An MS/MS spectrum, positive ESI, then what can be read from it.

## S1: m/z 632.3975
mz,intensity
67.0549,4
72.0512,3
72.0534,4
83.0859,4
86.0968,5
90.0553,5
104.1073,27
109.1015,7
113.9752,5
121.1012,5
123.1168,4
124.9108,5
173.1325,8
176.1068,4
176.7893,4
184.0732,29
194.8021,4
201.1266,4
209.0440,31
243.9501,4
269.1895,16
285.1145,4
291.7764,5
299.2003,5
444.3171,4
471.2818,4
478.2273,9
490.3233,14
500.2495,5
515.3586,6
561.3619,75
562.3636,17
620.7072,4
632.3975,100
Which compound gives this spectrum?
Fragments with one fitting formula: 173.1325 C13H17+, 109.1015 C8H13+, 104.1073 C5H14NO+, 90.0553 C3H8NO2+, 86.0968 C5H12N+. Often a marker: 104.1073 (choline); isomers are possible. tR 2946 s.

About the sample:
Organism or sample type: Aspergillus wentii
MS platform: Q Exactive
Data set: FAC-MS A terreus
